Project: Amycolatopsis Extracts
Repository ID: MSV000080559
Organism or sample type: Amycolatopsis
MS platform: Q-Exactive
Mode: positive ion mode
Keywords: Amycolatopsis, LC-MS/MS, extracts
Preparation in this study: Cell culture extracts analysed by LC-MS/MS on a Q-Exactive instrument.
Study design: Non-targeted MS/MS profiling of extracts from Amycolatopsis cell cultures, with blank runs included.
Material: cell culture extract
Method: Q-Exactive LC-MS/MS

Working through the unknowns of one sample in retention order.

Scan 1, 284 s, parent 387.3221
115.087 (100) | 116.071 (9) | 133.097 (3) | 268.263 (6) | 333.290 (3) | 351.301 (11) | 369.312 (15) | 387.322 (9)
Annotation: [M+H]+ of C21H42N2O4; a weak lead is 3-hydroxyhexadecanoyl ornithine, CCCCCCCCCCCCCC(O)CC(=O)NC(CCCN)C(=O)O or something close to it. Class: Carboxylic acids and derivatives.
Assigned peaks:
115.087 C5H11N2O+
116.071 C5H10NO2+
268.263 C17H34NO+
351.301 C21H39N2O2+ (2 H2O lost)
369.312 C21H41N2O3+ (H2O lost)
387.322 C21H43N2O4+ precursor
Structure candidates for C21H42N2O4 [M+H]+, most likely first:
62% 3-hydroxyhexadecanoyl ornithine, CCCCCCCCCCCCCC(O)CC(=O)NC(CCCN)C(=O)O
38% other

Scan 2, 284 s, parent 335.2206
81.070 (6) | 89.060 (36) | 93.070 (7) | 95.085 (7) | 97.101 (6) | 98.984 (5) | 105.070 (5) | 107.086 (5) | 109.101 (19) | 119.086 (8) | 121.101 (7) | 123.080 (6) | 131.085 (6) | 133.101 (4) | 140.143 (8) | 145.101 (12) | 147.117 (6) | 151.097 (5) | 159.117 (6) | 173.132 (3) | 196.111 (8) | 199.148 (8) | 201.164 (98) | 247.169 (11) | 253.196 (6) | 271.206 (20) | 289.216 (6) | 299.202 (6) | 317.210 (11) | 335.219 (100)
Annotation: Mass differences fit H2O to 317.210, CH2O2 + H2O to 271.206. Tentative formulas, best first: C20H31O4+ (87% of fragment height). Assuming C20H31O4+: fragments: 299.202 C20H27O2+, 289.216 C19H29O2+, 271.206 C19H27O+, 253.196 C19H25+, 247.169 C16H23O2+, 201.164 C15H21+, 199.148 C15H19+, 159.117 C12H15+, 151.097 C6H15O4+, 147.117 C11H15+, 145.101 C11H13+, 133.101 C10H13+, 131.085 C10H11+, 123.080 C8H11O+, 121.101 C9H13+, 119.086 C9H11+, 109.101 C8H13+, 107.086 C8H11+, 105.070 C8H9+, 97.101 C7H13+, 95.085 C7H11+, 93.070 C7H9+, 81.070 C6H9+. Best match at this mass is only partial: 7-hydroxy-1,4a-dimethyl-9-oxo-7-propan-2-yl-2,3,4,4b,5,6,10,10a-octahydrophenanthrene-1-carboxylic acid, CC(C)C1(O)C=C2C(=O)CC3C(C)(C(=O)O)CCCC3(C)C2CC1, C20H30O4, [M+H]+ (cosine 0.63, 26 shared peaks). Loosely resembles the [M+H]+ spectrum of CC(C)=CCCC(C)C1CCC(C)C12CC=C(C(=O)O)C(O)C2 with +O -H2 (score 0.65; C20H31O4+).

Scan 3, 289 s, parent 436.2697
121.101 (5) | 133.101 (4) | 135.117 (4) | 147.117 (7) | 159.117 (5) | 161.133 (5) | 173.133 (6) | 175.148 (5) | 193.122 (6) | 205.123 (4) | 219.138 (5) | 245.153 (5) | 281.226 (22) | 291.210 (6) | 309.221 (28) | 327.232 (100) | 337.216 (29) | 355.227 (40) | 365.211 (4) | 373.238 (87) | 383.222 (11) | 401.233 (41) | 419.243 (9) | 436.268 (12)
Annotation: [M+NH4]+ of C24H34O6; a weak lead is CC(C)C1=CC23CCC4C(C)(C(=O)O)CCCC4(C)C2CC1C(C(=O)O)C3C(=O)O or something close to it.
Assigned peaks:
121.101 C9H13+
135.117 C10H15+
147.117 C11H15+
159.117 C12H15+
161.133 C12H17+
173.133 C13H17+
175.148 C13H19+
193.122 C12H17O2+
205.123 C13H17O2+
219.138 C14H19O2+
245.153 C16H21O2+
281.226 C21H29+
291.210 C22H27+
309.221 C22H29O+
327.232 C22H31O2+
337.216 C23H29O2+ (CH9NO4 lost)
355.227 C23H31O3+ (CH7NO3 lost)
365.211 C24H29O3+ (H9NO3 lost)
373.238 C23H33O4+ (CH5NO2 lost)
383.222 C24H31O4+ (2 H2O + NH3 lost)
401.233 C24H33O5+ (H2O + NH3 lost)
419.243 C24H35O6+ (NH3 lost)
436.268 C24H38NO6+ precursor
Structure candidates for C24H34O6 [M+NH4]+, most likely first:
36% CC(C)C1=CC23CCC4C(C)(C(=O)O)CCCC4(C)C2CC1C(C(=O)O)C3C(=O)O
6% CC(C)C1=CC23CCC4C(C)(C(=O)O)CCCC4(C)C2CC1C(OC=O)C3C(=O)O
4% CC(C)C12C=C3C(CC4C(C)(C(=O)O)CCCC4(C)C3CC1)C(C(=O)O)C2C(=O)O
54% other

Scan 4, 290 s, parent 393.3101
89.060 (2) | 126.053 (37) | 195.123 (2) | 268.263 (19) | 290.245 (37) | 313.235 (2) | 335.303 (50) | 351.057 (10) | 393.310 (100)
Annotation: [M+Na]+ of C21H42N2O3; probably Myristamidopropyl betaine, CCCCCCCCCCCCCC(=O)NCCC[N+](C)(C)CC(=O)[O-] or a near isomer. Class: Carboxylic acids and derivatives.
Assigned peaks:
126.053 C4H9NNaO2+
268.263 C17H34NO+
290.245 C17H33NNaO+
335.303 C19H40N2NaO+ (C2H2O2 lost)
393.310 C21H42N2NaO3+ precursor
Structure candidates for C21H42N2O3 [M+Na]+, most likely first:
73% Myristamidopropyl betaine, CCCCCCCCCCCCCC(=O)NCCC[N+](C)(C)CC(=O)[O-]
27% other

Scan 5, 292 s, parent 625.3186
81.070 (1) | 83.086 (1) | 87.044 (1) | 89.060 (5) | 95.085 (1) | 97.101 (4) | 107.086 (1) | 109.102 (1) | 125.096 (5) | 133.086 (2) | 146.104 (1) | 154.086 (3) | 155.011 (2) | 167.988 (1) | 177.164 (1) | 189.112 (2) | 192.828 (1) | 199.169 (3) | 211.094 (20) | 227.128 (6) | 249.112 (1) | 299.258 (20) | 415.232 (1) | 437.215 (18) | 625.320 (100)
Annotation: Tentative composition C30H50NaO12+.
Assigned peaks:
81.070 C6H9+
83.086 C6H11+
87.044 C4H7O2+
89.060 C4H9O2+
95.085 C7H11+
97.101 C7H13+
107.086 C8H11+
109.102 C8H13+
125.096 C8H13O+
133.086 C6H13O3+
177.164 C13H21+
189.112 C9H17O4+
199.169 C12H23O2+
211.094 C9H16NaO4+
227.128 C12H19O4+
249.112 C14H17O4+
299.258 C18H35O3+
437.215 C21H34NaO8+
625.320 C30H50NaO12+ precursor

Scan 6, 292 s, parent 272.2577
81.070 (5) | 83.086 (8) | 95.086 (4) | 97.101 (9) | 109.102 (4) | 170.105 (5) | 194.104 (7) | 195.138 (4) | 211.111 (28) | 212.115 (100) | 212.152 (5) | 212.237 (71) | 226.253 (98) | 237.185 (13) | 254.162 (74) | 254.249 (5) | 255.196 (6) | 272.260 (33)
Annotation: Likely formula C16H33NO2 ([M+H]+, ion C16H34NO2+).

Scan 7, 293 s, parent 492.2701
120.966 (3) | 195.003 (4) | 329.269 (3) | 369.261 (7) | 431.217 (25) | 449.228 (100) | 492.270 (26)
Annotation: Tentatively the lipid LPE 16:0;O (C21H44NO8P, [M+Na]+).
Assigned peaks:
369.261 C19H38NaO5+
431.217 C19H37NaO7P+ (C2H7NO lost)
449.228 C19H39NaO8P+ (C2H5N lost)
492.270 C21H44NNaO8P+ precursor

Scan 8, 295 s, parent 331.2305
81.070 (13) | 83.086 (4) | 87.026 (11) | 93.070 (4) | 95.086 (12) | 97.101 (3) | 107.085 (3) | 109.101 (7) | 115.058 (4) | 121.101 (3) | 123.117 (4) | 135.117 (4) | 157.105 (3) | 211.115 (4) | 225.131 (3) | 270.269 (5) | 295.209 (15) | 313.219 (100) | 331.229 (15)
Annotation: Likely formula C18H34O3S ([M+H]+, ion C18H35O3S+).
Assigned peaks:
81.070 C6H9+
83.086 C6H11+
87.026 C4H7S+
95.086 C7H11+
109.101 C8H13+
295.209 C18H31OS+ (2 H2O lost)
313.219 C18H33O2S+ (H2O lost)
331.229 C18H35O3S+ precursor
Structure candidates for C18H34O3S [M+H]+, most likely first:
7% O=C(O)CCCCCCCC1CCC(CCCCCCO)S1 (in silico)
4% 8-[3-[(2R)-2-hydroxyoctyl]thiiran-2-yl]octanoic acid, CCCCCCC(O)CC1SC1CCCCCCCC(=O)O
89% other

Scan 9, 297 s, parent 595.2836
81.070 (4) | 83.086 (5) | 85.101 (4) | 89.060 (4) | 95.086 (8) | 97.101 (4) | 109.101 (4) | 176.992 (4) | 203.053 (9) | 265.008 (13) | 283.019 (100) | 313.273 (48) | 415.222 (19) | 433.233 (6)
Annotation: Probably LPI 16:0, C25H49O12P, as [M+Na]+.
Assigned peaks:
81.070 C6H9+
83.086 C6H11+
85.101 C6H13+
95.086 C7H11+
109.101 C8H13+
203.053 C6H12NaO6+
265.008 C6H11NaO8P+
283.019 C6H13NaO9P+
313.273 C19H37O3+
415.222 C19H37NaO6P+
433.233 C19H39NaO7P+

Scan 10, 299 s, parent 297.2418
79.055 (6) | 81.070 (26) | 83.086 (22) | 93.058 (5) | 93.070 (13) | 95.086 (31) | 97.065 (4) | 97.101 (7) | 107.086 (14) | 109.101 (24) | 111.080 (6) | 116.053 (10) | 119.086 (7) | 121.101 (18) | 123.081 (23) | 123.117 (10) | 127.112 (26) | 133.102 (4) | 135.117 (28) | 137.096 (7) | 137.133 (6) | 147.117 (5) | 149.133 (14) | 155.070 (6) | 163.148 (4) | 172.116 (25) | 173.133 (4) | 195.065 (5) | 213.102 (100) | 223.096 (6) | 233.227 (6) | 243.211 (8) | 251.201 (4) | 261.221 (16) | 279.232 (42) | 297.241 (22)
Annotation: Ion formula C18H33O3+; adduct and structure open.
Assigned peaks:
79.055 C6H7+
81.070 C6H9+
83.086 C6H11+
93.070 C7H9+
95.086 C7H11+
97.065 C6H9O+
97.101 C7H13+
107.086 C8H11+
109.101 C8H13+
111.080 C7H11O+
119.086 C9H11+
121.101 C9H13+
123.081 C8H11O+
123.117 C9H15+
127.112 C8H15O+
133.102 C10H13+
135.117 C10H15+
137.096 C9H13O+
137.133 C10H17+
147.117 C11H15+
149.133 C11H17+
155.070 C8H11O3+
163.148 C12H19+
233.227 C17H29+ (CH2O2 + H2O lost)
243.211 C18H27+ (3 H2O lost)
251.201 C16H27O2+ (C2H6O lost)
261.221 C18H29O+ (2 H2O lost)
279.232 C18H31O2+ (H2O lost)
297.241 C18H33O3+ precursor

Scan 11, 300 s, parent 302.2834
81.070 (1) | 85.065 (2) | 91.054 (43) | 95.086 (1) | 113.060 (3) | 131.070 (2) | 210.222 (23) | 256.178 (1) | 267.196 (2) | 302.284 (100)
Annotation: Tentative composition C21H36N+. A better scan would help confirm this.
Assigned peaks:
91.054 C7H7+
210.222 C14H28N+ (C7H8 lost)
302.284 C21H36N+ precursor
Structure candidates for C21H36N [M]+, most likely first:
16% C=CCCCCCCCCCC[N+](C)(C)Cc1ccccc1 (in silico)
84% other

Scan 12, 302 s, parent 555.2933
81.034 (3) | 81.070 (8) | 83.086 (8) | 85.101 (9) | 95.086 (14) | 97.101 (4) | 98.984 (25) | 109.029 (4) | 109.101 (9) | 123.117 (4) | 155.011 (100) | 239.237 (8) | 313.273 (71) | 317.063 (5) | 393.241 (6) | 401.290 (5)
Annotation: Probably LPI 16:0, C25H49O12P, as [M+H-H2O]+.
Assigned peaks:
81.070 C6H9+
83.086 C6H11+
85.101 C6H13+
95.086 C7H11+
97.101 C7H13+
98.984 H4O4P+
109.029 C6H5O2+
109.101 C8H13+
155.011 C3H8O5P+
239.237 C16H31O+
313.273 C19H37O3+
317.063 C9H18O10P+
393.241 C19H38O6P+
401.290 C22H41O6+

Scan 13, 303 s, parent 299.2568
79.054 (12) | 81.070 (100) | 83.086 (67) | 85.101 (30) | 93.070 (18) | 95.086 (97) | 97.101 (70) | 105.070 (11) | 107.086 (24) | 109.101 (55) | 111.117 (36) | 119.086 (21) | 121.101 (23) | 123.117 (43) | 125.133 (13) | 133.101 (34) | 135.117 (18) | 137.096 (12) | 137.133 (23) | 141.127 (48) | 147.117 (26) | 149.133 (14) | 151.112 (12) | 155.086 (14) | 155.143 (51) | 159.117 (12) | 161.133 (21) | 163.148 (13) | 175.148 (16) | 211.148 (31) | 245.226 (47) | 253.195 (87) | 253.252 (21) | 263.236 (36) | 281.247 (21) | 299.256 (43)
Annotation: Likely formula C18H34O3 ([M+H]+, ion C18H35O3+).
Assigned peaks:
79.054 C6H7+
81.070 C6H9+
83.086 C6H11+
85.101 C6H13+
93.070 C7H9+
95.086 C7H11+
97.101 C7H13+
105.070 C8H9+
107.086 C8H11+
109.101 C8H13+
111.117 C8H15+
119.086 C9H11+
121.101 C9H13+
123.117 C9H15+
125.133 C9H17+
133.101 C10H13+
135.117 C10H15+
137.096 C9H13O+
137.133 C10H17+
141.127 C9H17O+
147.117 C11H15+
149.133 C11H17+
151.112 C10H15O+
155.143 C10H19O+
159.117 C12H15+
161.133 C12H17+
163.148 C12H19+
245.226 C18H29+ (3 H2O lost)
253.252 C17H33O+ (CH2O2 lost)
263.236 C18H31O+ (2 H2O lost)
281.247 C18H33O2+ (H2O lost)
299.256 C18H35O3+ precursor
Structure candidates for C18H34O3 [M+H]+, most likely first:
31% FA 18:1+1O, CCCCCCCCC1OC1CCCCCCCC(=O)O
5% 10-Oxooctadecanoic acid, CCCCCCCCC(=O)CCCCCCCCC(=O)O
4% 12-Oxooctadecanoic acid, CCCCCCC(=O)CCCCCCCCCCC(=O)O
60% other

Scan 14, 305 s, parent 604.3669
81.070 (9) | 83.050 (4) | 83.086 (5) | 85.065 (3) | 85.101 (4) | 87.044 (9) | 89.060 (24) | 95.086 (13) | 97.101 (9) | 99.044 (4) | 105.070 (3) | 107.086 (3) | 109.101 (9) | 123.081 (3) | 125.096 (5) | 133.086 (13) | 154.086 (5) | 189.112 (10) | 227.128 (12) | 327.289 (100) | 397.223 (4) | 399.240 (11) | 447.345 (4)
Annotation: Tentative composition C30H54NO11+.
Assigned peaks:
81.070 C6H9+
83.086 C6H11+
85.101 C6H13+
87.044 C4H7O2+
89.060 C4H9O2+
95.086 C7H11+
97.101 C7H13+
99.044 C5H7O2+
109.101 C8H13+
125.096 C8H13O+
133.086 C6H13O3+
154.086 C8H12NO2+
189.112 C9H17O4+
227.128 C12H19O4+
327.289 C20H39O3+
397.223 C21H33O7+
399.240 C21H35O7+
447.345 C28H47O4+

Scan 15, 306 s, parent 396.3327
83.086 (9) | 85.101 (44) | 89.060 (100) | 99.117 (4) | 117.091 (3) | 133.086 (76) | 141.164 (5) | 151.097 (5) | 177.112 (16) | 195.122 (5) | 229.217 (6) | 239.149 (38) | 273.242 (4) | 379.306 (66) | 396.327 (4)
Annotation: [M+NH4]+ of C20H42O6; a weak lead is 2-[2-[2-[2-(2-decoxyethoxy)ethoxy]ethoxy]ethoxy]ethanol, CCCCCCCCCCOCCOCCOCCOCCOCCO or something close to it. Class: Organooxygen compounds.
Assigned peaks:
83.086 C6H11+
85.101 C6H13+
89.060 C4H9O2+
99.117 C7H15+
133.086 C6H13O3+
141.164 C10H21+
151.097 C6H15O4+
177.112 C8H17O4+
195.122 C8H19O5+
239.149 C10H23O6+
379.306 C20H43O6+ (NH3 lost)
Structure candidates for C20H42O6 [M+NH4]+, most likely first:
51% 2-[2-[2-[2-(2-decoxyethoxy)ethoxy]ethoxy]ethoxy]ethanol, CCCCCCCCCCOCCOCCOCCOCCOCCO
6% CCCCC(C)CCCCOCCOCCOCCOCCOCCO
5% CCCCCCC(C)CCOCCOCCOCCOCCOCCO
4% CC(C)CCCCCCCOCCOCCOCCOCCOCCO
4% CCCCCC(C)CCCOCCOCCOCCOCCOCCO
30% other

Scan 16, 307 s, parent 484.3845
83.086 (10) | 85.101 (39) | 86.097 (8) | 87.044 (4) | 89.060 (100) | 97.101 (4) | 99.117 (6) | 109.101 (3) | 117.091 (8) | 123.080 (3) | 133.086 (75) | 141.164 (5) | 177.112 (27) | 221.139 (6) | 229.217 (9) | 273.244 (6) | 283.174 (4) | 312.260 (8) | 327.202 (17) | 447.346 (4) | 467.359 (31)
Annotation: [M+NH4]+ of C24H50O8; a weak lead is CCCCCCCCCCOCCOCCOCCOCCOCCOCCOCCO or something close to it. Class: Organooxygen compounds.
Assigned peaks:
83.086 C6H11+
85.101 C6H13+
89.060 C4H9O2+
97.101 C7H13+
99.117 C7H15+
117.091 C6H13O2+
133.086 C6H13O3+
141.164 C10H21+
177.112 C8H17O4+
221.139 C10H21O5+
229.217 C14H29O2+
327.202 C14H31O8+
467.359 C24H51O8+ (NH3 lost)
Structure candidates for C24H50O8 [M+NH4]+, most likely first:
65% CCCCCCCCCCOCCOCCOCCOCCOCCOCCOCCO
35% other
